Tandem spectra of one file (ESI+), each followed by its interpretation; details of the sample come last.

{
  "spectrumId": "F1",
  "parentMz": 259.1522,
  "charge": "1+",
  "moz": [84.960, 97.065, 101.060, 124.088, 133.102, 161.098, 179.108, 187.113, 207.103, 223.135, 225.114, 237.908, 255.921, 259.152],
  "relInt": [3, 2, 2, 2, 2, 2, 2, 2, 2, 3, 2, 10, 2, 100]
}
No confident match or formula. tR 123 s.

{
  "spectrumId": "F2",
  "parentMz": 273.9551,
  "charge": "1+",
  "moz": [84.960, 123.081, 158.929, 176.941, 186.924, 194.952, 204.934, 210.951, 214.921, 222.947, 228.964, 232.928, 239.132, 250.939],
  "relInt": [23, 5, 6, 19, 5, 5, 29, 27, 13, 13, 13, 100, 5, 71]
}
Reads as inorganic or metal-containing ion. (p = 0.80). tR 123 s.

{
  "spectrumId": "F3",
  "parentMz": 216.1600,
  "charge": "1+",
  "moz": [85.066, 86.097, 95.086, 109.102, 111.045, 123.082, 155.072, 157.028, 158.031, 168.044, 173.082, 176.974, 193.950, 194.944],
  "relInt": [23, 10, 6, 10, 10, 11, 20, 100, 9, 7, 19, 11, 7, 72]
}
Best ion formula, uncertain: C11H22NO3+. This scan alone may not settle the call. Much of the strong signal is not assigned to this ion. tR 124 s.

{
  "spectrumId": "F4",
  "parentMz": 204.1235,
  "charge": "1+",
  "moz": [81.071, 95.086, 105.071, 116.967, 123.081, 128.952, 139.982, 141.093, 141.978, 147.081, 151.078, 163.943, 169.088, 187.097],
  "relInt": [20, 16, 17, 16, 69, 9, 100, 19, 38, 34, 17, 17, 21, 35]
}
C9H18NO4+; most likely C9H14O4 as [M+NH4]+. No structure assigned. Much of the strong signal is not assigned to this ion. tR 124 s.

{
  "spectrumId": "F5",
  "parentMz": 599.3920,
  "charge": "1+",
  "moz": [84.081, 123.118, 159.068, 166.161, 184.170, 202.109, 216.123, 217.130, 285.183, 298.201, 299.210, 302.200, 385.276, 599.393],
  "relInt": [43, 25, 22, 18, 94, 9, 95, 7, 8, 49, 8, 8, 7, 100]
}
Best ion formula, uncertain: C31H55N2O9+. (p = 0.67). tR 124 s.
Peak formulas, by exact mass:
- 599.393 precursor
- 298.201 C16H28NO4+
- 216.123 C10H18NO4+
- 184.170 C11H22NO+
- 159.068 C10H9NO+•
- 84.081 C5H10N+

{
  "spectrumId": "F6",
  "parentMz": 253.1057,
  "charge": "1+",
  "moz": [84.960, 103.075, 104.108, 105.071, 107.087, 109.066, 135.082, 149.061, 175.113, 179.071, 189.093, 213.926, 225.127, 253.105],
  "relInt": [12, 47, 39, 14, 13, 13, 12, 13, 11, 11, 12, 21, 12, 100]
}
Best ion formula, uncertain: C11H18NaO5+. The call may need more than this one scan. tR 125 s.

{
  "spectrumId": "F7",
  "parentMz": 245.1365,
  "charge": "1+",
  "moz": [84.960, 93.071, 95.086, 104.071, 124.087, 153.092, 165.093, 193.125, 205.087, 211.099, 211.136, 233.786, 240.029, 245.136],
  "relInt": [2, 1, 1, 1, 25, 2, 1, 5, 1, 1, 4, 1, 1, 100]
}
Best ion formula, uncertain: C10H22NaO5+. This scan alone may not settle the call. tR 126 s.

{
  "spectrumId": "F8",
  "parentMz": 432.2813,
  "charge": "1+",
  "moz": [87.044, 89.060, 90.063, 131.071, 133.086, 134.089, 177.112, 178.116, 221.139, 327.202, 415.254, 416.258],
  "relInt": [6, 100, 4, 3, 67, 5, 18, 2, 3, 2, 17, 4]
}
[M+NH4]+ of C18H38O10, probably Nonaethylene glycol, OCCOCCOCCOCCOCCOCCOCCOCCOCCO. Likely class: Organooxygen compounds. (p = 0.88). tR 126 s.
Ranked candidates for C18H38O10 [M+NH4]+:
- Nonaethylene glycol, OCCOCCOCCOCCOCCOCCOCCOCCOCCO (88%)
- something else (12%)
Peak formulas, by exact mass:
- 415.254 C18H39O10+ loss of NH3
- 177.112 C8H17O4+ (*CCOCCOCCOCCO)
- 133.086 C6H13O3+ (*CCOCCOCCO)
- 89.060 C4H9O2+ (*CCOCCO)
- 87.044 C4H7O2+

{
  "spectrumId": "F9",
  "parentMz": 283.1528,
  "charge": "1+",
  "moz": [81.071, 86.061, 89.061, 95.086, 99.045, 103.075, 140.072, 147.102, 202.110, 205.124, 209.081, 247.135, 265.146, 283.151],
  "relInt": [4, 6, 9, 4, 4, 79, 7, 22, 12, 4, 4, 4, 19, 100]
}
Fragments with one fitting formula: 147.102 C7H15O3+, 103.075 C5H11O2+, 95.086 C7H11+, 86.061 C4H8NO+, 81.071 C6H9+. tR 128 s.

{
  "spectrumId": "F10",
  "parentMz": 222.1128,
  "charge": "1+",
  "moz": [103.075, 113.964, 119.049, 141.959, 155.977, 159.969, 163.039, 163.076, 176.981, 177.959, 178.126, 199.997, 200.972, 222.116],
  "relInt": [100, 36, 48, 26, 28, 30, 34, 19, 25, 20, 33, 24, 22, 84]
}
Losses from the precursor: C3H9N to 163.039. Fragments with one fitting formula: 103.075 C5H11O2+. tR 128 s.

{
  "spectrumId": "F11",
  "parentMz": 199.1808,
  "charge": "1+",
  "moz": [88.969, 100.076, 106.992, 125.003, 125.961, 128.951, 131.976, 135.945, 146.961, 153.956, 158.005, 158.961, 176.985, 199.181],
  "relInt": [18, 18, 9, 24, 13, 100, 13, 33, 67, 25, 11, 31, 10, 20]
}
Best ion formula, uncertain: C11H23N2O+. The call may need more than this one scan. Much of the strong signal is not assigned to this ion. tR 130 s.

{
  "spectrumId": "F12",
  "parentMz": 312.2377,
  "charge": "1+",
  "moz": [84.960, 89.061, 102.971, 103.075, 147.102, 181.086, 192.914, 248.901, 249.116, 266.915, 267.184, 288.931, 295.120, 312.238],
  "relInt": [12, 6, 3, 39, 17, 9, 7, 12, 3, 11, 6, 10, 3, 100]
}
Best ion formula, uncertain: C14H34NO6+. tR 131 s.

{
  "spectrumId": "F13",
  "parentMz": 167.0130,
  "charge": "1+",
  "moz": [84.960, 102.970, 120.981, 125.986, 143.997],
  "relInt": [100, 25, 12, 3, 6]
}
Likely calcium adduct ion: CaC5H7N2O2+. (p = 0.89). tR 132 s.

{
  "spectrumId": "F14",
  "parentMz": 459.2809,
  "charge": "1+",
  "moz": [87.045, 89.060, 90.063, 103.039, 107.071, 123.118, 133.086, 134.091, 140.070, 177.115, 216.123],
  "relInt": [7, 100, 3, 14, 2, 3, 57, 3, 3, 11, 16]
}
[M+H]+ of C20H42O11, probably decaethylene glycol, OCCOCCOCCOCCOCCOCCOCCOCCOCCOCCO. Likely class: Organooxygen compounds. (p = 0.89). tR 133 s.
Ranked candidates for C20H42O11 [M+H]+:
- decaethylene glycol, OCCOCCOCCOCCOCCOCCOCCOCCOCCOCCO (89%)
- something else (11%)
Peak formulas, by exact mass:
- 133.086 C6H13O3+ (*CCOCCOCCO)
- 103.039 C4H7O3+
- 89.060 C4H9O2+ (*CCOCCO)
- 87.045 C4H7O2+

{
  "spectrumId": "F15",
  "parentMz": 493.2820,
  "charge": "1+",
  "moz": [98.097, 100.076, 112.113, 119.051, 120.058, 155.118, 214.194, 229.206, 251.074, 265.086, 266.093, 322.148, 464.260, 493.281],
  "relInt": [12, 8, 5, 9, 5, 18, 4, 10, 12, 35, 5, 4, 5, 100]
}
Tentatively O=C1C2c3cc(ccc3OC2c2ccc(O)cc2)C2CC(O)=NCCCN1CCCCNCCCN2 or a related isomer (C28H36N4O4, [M+H]+). Likely class: 2-arylbenzofuran flavonoids. This scan alone may not settle the call. (p = 0.51). tR 133 s.
Ranked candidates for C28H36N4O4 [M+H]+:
- O=C1C2c3cc(ccc3OC2c2ccc(O)cc2)C2CC(O)=NCCCN1CCCCNCCCN2 (30%)
- O=C1CC2NCCCCNCCCN(CCCN1)C(=O)C1c3cc2ccc3OC1c1ccc(O)cc1 (7%)
- O=C1CC2NCCCNCCCCN(CCCN1)C(=O)C=Cc1ccc(O)c(c1)Oc1ccc2cc1 (6%)
- O=C1CC2NCCCNCCCCN(CCCN1)C(=O)C1c3c(cccc32)OC1c1ccc(O)cc1 (5%)
- something else (52%)
Peak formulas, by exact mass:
- 493.281 precursor
- 266.093 C15H12N3O2+
- 265.086 C17H13O3+
- 155.118 C8H15N2O+
- 120.058 C8H8O+•
- 112.113 C7H14N+
- 100.076 C5H10NO+
- 98.097 C6H12N+

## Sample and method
Species: Zea mays with Bacillus subtilis
Instrument: Q-Exactive
Study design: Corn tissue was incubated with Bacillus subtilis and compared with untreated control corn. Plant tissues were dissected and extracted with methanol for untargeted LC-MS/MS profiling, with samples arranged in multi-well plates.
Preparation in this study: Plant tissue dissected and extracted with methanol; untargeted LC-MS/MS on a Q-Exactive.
Treatment: Bacillus subtilis inoculation
Material: corn plant tissue
Extract: methanol
Title: Corn-Bacillus Interaction V
Keywords: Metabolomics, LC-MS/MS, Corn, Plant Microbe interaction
